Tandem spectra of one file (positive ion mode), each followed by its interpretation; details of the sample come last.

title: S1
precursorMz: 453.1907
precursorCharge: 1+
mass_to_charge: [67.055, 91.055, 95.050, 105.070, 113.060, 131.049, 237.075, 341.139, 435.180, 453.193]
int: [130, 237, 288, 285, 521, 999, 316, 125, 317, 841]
ann: ["C5H7+", "C7H7+", "C6H7O+", "C8H9+", "C6H9O2+", "C9H7O+", null, "C20H21O5+", null, "C26H29O7+ (precursor)"]
Assignment: Tentative composition C26H29O7+. Elutes at 156 s.

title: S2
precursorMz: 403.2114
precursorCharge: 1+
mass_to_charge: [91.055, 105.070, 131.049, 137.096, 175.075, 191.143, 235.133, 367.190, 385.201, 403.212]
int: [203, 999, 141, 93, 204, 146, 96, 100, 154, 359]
ann: ["C7H7+", "C8H9+", "C9H7O+", "C9H13O+", "C11H11O2+", null, "C14H19O3+", null, null, "C23H31O6+ (precursor)"]
Assignment: Ion C23H31O6+, likely [M+H]+ of C23H30O6; structure open. Elutes at 175 s.

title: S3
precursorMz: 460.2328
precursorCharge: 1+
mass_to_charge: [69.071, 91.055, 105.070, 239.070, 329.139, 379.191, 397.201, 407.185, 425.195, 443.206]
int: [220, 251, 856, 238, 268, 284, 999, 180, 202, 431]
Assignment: Ion C25H34NO7+, likely [M+NH4]+ of C25H30O7; structure open. Elutes at 158 s.

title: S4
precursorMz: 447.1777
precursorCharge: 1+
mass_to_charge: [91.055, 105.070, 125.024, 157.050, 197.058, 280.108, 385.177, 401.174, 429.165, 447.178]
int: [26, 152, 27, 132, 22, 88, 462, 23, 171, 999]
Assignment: Ion formula C25H28NaO6+; adduct and structure open. Another ion of the same compound would help confirm this. Elutes at 155 s.

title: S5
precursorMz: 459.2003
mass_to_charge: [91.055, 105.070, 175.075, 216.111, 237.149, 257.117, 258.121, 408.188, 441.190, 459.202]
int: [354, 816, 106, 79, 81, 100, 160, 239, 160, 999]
ann: ["C7H7+", "C8H9+", null, null, "C14H21O3+", null, null, null, null, "C25H31O8+ (precursor)"]
Assignment: Ion C25H31O8+, likely [M+H]+ of C25H30O8; structure open. A better scan would help confirm this. Elutes at 163 s.

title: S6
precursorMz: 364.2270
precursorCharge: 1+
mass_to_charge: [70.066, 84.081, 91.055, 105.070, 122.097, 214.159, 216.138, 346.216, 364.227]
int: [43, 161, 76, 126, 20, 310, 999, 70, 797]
ann: ["C4H8N+", "C5H10N+", "C7H7+", "C8H9+", null, "C15H20N+", "C14H18NO+", null, "C24H30NO2+ (precursor)"]
Assignment: Tentative composition C24H30NO2+. Elutes at 171 s.
Candidates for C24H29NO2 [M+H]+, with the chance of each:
O=C(C1CCN(CCc2ccccc2)CC1)C1(O)CCCc2ccccc21 12%
OC1CCC(CN2CC=C(c3ccccc3)CC2)CC1(O)c1ccccc1 (in silico) 3%
none of these 85%

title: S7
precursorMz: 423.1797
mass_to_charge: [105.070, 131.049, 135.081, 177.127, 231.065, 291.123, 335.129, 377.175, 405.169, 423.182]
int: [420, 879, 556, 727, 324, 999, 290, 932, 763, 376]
ann: ["C8H9+", "C9H7O+", "C9H11O+", "C12H17O+", null, null, "C21H19O4+ (C4H8O2 lost)", "C24H25O4+ (CH2O2 lost)", null, "C25H27O6+ (precursor)"]
Assignment: Ion C25H27O6+, likely [M+H]+ of C25H26O6; structure open. Elutes at 156 s.

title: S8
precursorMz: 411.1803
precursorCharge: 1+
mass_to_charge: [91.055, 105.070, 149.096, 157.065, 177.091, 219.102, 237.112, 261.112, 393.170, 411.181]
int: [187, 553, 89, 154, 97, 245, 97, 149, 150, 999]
ann: ["C7H7+", "C8H9+", "C10H13O+", "C11H9O+", "C11H13O2+", "C13H15O3+", "C13H17O4+", null, "C24H25O5+ (H2O lost)", "C24H27O6+ (precursor)"]
Assignment: Ion C24H27O6+, likely [M+H]+ of C24H26O6; structure open. Elutes at 161 s.

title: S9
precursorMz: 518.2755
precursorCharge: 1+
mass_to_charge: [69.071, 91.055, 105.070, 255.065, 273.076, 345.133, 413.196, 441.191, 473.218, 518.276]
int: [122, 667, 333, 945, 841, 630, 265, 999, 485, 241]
ann: ["C5H9+", "C7H7+", "C8H9+", "C15H11O4+", "C15H13O5+", "C19H21O6+", "C24H29O6+", "C25H29O7+ (C3H11NO lost)", "C26H33O8+ (C2H7N lost)", "C28H40NO8+ (precursor)"]
Assignment: Tentative composition C28H40NO8+. A better scan would help confirm this. Elutes at 164 s.

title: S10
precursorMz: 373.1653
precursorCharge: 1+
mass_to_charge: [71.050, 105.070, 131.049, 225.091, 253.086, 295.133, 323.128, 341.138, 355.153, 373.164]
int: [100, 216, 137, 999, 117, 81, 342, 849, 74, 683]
ann: ["C4H7O+", "C8H9+", "C9H7O+", "C15H13O2+", "C16H13O3+", null, "C20H19O4+ (CH6O2 lost)", "C20H21O5+ (CH4O lost)", null, "C21H25O6+ (precursor)"]
Assignment: Tentative composition C21H25O6+. Elutes at 162 s.

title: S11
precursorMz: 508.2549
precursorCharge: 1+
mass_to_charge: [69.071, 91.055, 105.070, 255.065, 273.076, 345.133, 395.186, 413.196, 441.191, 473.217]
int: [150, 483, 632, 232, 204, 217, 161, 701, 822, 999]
ann: ["C5H9+", "C7H7+", "C8H9+", null, null, null, "C24H27O5+", "C24H29O6+ (C2H9NO3 lost)", "C25H29O7+ (CH9NO2 lost)", null]
Assignment: Ion C26H38NO9+, likely [M+NH4]+ of C26H34O9; structure open. Elutes at 173 s.

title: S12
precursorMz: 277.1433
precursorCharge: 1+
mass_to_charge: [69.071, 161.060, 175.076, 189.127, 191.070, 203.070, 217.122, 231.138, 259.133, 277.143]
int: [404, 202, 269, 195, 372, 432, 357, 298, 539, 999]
ann: ["C5H9+", "C10H9O2+", "C11H11O2+", null, "C11H11O3+ (C5H10O lost)", "C12H11O3+ (C4H10O lost)", "C14H17O2+ (C2H4O2 lost)", null, null, "C16H21O4+ (precursor)"]
Assignment: Ion formula C16H21O4+; adduct and structure open. Elutes at 157 s.

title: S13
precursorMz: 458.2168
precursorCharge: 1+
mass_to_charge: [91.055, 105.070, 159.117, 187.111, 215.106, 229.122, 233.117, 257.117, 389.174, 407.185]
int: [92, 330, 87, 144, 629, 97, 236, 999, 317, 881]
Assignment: Tentative composition C25H32NO7+. A better scan would help confirm this. Elutes at 164 s.

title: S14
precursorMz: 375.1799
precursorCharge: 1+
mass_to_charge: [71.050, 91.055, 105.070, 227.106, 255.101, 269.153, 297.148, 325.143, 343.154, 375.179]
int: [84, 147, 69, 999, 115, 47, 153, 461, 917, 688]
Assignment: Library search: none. No formula scored well. Low-mass fragments fit 105.070 C8H9+, 91.055 C7H7+, 71.050 C4H7O+. Elutes at 155 s.

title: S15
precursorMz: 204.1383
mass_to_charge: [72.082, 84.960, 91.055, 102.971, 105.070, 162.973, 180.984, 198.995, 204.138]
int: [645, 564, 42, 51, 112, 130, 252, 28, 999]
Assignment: Likely inorganic or metal-containing ion. Elutes at 164 s.

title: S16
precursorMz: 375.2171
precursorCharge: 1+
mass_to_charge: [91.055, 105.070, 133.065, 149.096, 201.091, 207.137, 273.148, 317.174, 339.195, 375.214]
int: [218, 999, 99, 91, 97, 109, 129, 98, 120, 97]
ann: ["C7H7+", "C8H9+", "C9H9O+", "C10H13O+", null, null, null, null, null, "C22H31O5+ (precursor)"]
Assignment: Ion C22H31O5+, likely [M+H]+ of C22H30O5; structure open. Elutes at 169 s.

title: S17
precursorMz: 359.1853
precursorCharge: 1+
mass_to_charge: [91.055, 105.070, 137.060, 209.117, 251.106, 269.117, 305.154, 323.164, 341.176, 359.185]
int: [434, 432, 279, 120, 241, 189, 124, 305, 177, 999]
ann: ["C7H7+", "C8H9+", "C8H9O2+", null, null, "C17H17O3+ (C4H10O2 lost)", "C21H21O2+ (3 H2O lost)", null, "C21H25O4+ (H2O lost)", "C21H27O5+ (precursor)"]
Assignment: Ion C21H27O5+, likely [M+H]+ of C21H26O5; structure open. Elutes at 172 s.

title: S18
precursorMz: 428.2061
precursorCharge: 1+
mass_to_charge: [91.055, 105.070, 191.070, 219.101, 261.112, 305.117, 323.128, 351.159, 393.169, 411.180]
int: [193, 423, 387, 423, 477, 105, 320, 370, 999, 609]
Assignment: Tentative composition C24H30NO6+. Another ion of the same compound would help confirm this. Elutes at 152 s.

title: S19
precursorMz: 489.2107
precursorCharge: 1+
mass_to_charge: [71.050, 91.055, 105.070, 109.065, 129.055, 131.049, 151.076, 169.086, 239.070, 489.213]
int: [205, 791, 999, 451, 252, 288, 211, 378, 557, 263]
ann: ["C4H7O+", "C7H7+", "C8H9+", "C7H9O+", "C6H9O3+", "C9H7O+", "C9H11O2+", "C9H13O3+", "C15H11O3+", "C26H33O9+ (precursor)"]
Assignment: Tentative composition C26H33O9+. A better scan would help confirm this. Elutes at 162 s.

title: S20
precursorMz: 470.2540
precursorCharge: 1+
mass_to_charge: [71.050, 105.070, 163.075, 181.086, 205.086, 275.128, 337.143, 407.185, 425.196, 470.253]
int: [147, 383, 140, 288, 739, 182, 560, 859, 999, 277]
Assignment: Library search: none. No formula scored well. Low-mass fragments fit 105.070 C8H9+. Elutes at 159 s.

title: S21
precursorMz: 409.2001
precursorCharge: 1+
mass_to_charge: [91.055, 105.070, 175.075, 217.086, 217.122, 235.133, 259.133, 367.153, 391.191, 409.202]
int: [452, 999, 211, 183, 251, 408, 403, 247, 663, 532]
ann: ["C7H7+", "C8H9+", "C11H11O2+", "C13H13O3+", null, null, null, null, "C25H27O4+ (H2O lost)", "C25H29O5+ (precursor)"]
Assignment: Ion C25H29O5+, likely [M+H]+ of C25H28O5; structure open. Elutes at 171 s.

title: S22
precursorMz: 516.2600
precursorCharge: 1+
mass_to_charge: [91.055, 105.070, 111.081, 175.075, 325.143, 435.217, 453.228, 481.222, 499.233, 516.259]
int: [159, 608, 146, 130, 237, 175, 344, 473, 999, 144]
ann: ["C7H7+", "C8H9+", "C7H11O+", "C11H11O2+", "C20H21O4+", "C27H31O5+ (CH7NO3 lost)", "C27H33O6+ (CH5NO2 lost)", "C28H33O7+ (H2O + NH3 lost)", null, "C28H38NO8+ (precursor)"]
Assignment: Tentative composition C28H38NO8+. Elutes at 153 s.

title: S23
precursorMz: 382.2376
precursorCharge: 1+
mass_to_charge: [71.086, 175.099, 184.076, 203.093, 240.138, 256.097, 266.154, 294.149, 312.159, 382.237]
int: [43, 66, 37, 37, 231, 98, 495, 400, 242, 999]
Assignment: Tentative composition C24H32NO3+. Another ion of the same compound would help confirm this. Elutes at 171 s.

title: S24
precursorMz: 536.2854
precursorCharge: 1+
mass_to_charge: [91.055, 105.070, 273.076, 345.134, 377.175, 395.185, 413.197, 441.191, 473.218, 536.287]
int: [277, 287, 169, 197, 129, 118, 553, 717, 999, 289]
ann: ["C7H7+", "C8H9+", null, "C19H21O6+", null, null, null, "C25H29O7+ (C3H13NO2 lost)", "C26H33O8+ (C2H9NO lost)", "C28H42NO9+ (precursor)"]
Assignment: Tentative composition C28H42NO9+. Another ion of the same compound would help confirm this. Elutes at 172 s.

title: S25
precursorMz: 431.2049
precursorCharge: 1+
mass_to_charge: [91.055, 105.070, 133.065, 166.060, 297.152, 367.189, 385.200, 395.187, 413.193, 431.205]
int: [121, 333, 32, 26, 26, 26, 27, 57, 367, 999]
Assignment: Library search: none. No formula scored well. Low-mass fragments fit 105.070 C8H9+, 91.055 C7H7+. Possible markers: 91.055 (benzyl or tropylium). Elutes at 162 s.

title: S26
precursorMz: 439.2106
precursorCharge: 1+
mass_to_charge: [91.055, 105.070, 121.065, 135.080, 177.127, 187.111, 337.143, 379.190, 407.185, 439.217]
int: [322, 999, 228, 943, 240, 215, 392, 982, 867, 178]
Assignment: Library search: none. No formula scored well. Losses from the precursor: C2H4O2 to 379.190. Low-mass fragments fit 105.070 C8H9+, 91.055 C7H7+. Possible markers: 91.055 (benzyl or tropylium). Elutes at 169 s.

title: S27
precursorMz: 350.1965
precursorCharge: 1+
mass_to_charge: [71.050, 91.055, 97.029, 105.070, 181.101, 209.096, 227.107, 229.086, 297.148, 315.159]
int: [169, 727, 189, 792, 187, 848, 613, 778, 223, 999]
ann: ["C4H7O+", "C7H7+", "C5H5O2+", "C8H9+", "C14H13+", null, null, null, null, "C19H23O4+ (H2O + NH3 lost)"]
Assignment: Tentative composition C19H28NO5+. Elutes at 163 s.

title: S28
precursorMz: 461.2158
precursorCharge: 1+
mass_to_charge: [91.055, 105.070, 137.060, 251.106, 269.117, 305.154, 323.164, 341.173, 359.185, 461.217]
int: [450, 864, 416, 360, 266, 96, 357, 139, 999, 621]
ann: ["C7H7+", "C8H9+", "C8H9O2+", null, null, null, null, null, "C21H27O5+", "C25H33O8+ (precursor)"]
Assignment: Ion C25H33O8+, likely [M+H]+ of C25H32O8; structure open. A better scan would help confirm this. Elutes at 163 s.

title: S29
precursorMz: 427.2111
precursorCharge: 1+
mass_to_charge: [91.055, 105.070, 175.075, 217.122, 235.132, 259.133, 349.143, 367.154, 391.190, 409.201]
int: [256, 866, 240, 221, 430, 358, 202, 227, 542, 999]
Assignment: Ion C25H31O6+, likely [M+H]+ of C25H30O6; structure open. Elutes at 173 s.

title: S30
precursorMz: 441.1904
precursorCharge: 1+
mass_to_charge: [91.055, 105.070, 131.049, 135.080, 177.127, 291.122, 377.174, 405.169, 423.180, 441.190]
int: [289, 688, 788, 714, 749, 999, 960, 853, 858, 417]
ann: ["C7H7+", "C8H9+", "C9H7O+", "C9H11O+", "C12H17O+", null, null, null, "C25H27O6+ (H2O lost)", "C25H29O7+ (precursor)"]
Assignment: Ion C25H29O7+, likely [M+H]+ of C25H28O7; structure open. Elutes at 154 s.

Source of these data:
Sample origin: Secamone ligustrifolia
Mass spectrometer: Q Exactive
Run details: material: leaves; method: Q Exactive, reverse phase C18, ESI positive; extract: ethyl acetate (100%)
Data set: sdiv ecometabolomics toydataset
Keywords: ecometabolomics
